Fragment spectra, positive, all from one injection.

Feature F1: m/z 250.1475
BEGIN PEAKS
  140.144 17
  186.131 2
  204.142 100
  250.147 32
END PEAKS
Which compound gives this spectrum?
[M+H]+ of C11H23NO3S; best candidate, uncertain: (9-amino-9-carboxynonyl)-methyl-oxidosulfanium, C[S+]([O-])CCCCCCCCC(N)C(=O)O. Class: Carboxylic acids and derivatives. RT 7.3 min. CE 30.
Structure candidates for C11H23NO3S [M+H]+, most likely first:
0.51 (9-amino-9-carboxynonyl)-methyl-oxidosulfanium, C[S+]([O-])CCCCCCCCC(N)C(=O)O
0.03 N-hydroxyhexahomomethionine, CSCCCCCCCCC(NO)C(=O)O
0.46 something else
Peak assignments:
m/z 140.144 C9H18N+
m/z 204.142 C10H22NOS+ (CH2O2 lost)
m/z 250.147 C11H24NO3S+ (precursor)

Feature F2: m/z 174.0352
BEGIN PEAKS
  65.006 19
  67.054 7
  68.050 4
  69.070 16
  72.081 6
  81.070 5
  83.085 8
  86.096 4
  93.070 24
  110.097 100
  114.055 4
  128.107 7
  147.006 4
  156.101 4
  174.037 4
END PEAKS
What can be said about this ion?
Composition C5H13KNOS+; not identified further. Another ion of the same compound would help confirm this. RT 7.3 min. CE 30.

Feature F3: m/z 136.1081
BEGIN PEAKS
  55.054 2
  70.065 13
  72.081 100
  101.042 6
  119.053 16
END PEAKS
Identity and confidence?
Small ions: 72.081 C4H10N+, 70.065 C4H8N+. Tentative formulas, best first: C4H14N3O2+ 0.38. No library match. The spectrum may be mixed. RT 7.3 min. CE 30.

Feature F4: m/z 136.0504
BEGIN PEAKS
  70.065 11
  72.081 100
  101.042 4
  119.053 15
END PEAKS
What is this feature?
Small ions: 72.081 C4H10N+, 70.065 C4H8N+. No formula scored well. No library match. The spectrum may be mixed. RT 7.3 min. CE 30.

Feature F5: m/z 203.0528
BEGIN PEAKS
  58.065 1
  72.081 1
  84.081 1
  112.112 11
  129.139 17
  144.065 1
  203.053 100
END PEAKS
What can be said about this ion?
Tentative composition C6H12NaO6+. This scan alone may not settle the call. RT 7.4 min. CE 30.

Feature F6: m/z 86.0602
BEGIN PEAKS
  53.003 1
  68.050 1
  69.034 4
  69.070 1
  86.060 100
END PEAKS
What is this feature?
[M+H]+ of C4H7NO; a weak lead is 2-Pyrrolidinone, OC1=NCCC1 or something close to it. RT 7.3 min. CE 30.
Structure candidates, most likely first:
0.36 2-Pyrrolidinone, OC1=NCCC1 as [M+H]+
0.05 gamma-Aminobutyric acid, NCCCC(=O)O as [M+H-H2O]+
0.59 something else
Peak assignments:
m/z 68.050 C4H6N+ (H2O lost)
m/z 69.034 C4H5O+ (NH3 lost)
m/z 86.060 C4H8NO+ (precursor)

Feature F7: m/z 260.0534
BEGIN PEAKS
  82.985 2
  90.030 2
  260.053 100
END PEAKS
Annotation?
Tentative composition C6H15NO8P+. This scan alone may not settle the call. RT 7.4 min. CE 30.

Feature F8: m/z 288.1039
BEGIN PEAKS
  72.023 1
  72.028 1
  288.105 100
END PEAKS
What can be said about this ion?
Tentative composition C11H23KNO3S+. Another ion of the same compound would help confirm this. RT 7.3 min. CE 30.

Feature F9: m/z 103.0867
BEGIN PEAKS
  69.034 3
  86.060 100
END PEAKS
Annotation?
Likely Gabamide, NCCCC(N)=O (C4H10N2O, [M+H]+). Class: Carboxylic acids and derivatives. RT 7.3 min. CE 30.
Structure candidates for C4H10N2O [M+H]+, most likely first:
0.79 Gabamide, NCCCC(N)=O
0.21 something else
Peak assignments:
m/z 86.060 C4H8NO+ (NH3 lost)

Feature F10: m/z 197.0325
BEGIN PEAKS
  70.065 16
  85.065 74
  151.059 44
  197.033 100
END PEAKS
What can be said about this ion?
Likely 1-(1H-imidazol-4-yl)propane-1,2,3-triol, OCC(O)C(O)c1c[nH]cn1 (C6H10N2O3, [M+K]+). Class: Azoles. Another ion of the same compound would help confirm this. RT 7.4 min. CE 30.
Peak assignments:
m/z 70.065 C4H8N+
m/z 85.065 C5H9O+
m/z 197.033 C6H10KN2O3+ (precursor)

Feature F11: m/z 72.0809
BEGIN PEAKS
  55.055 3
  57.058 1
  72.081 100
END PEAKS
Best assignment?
Composition C4H10N+; not identified further. RT 7.3 min. CE 30.
Peak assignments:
m/z 55.055 C4H7+ (NH3 lost)
m/z 72.081 C4H10N+ (precursor)

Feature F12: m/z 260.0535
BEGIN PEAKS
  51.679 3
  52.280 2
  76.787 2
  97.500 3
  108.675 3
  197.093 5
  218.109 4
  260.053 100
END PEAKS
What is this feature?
Tentative composition C6H15NO8P+. This scan alone may not settle the call. RT 7.3 min. CE 30.

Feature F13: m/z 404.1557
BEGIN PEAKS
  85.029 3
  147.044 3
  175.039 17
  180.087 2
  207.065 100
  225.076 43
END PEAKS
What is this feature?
[M+NH4]+ of C17H22O10; a weak lead is Sinapic acid O-glucoside, COc1cc(C=CC(=O)O)cc(OC)c1OC1OC(CO)C(O)C(O)C1O or something close to it. Class: Organooxygen compounds. RT 7.3 min. CE 30.
Structure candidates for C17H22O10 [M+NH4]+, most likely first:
0.26 Sinapic acid O-glucoside, COc1cc(C=CC(=O)O)cc(OC)c1OC1OC(CO)C(O)C(O)C1O
0.26 Sinapoylhexoside, COc1cc(C=CC(=O)OC2OC(CO)C(O)C(O)C2O)cc(OC)c1O
0.48 something else
Peak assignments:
m/z 175.039 C10H7O3+
m/z 207.065 C11H11O4+
m/z 225.076 C11H13O5+

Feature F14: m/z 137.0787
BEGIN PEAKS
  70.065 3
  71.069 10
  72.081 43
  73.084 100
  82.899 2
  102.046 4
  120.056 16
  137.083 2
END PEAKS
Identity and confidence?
Small ions: 72.081 C4H10N+. No formula scored well. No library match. The spectrum may be mixed. RT 7.3 min. CE 30.

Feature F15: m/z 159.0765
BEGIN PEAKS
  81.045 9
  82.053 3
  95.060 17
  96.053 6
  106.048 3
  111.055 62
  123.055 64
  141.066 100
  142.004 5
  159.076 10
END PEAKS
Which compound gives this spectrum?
Likely 1-(1H-imidazol-4-yl)propane-1,2,3-triol, OCC(O)C(O)c1c[nH]cn1 (C6H10N2O3, [M+H]+). RT 7.4 min. CE 30.
Structure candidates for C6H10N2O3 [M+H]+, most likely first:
0.75 1-(1H-imidazol-4-yl)propane-1,2,3-triol, OCC(O)C(O)c1c[nH]cn1
0.25 something else
Peak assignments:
m/z 81.045 C4H5N2+ (C2H6O3 lost)
m/z 95.060 C5H7N2+ (CH2O2 + H2O lost)
m/z 111.055 C5H7N2O+ (CH4O2 lost)
m/z 123.055 C6H7N2O+ (2 H2O lost)
m/z 141.066 C6H9N2O2+ (H2O lost)
m/z 159.076 C6H11N2O3+ (precursor)

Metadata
Sample origin: Arabidopsis thaliana
Acquired on: Thermo Q Exactive HF hybrid Orbitrap
Material: plant tissue
Method: HILIC amide, positive mode
Data set: Arabidopsis Nit1 knockout metabolomics
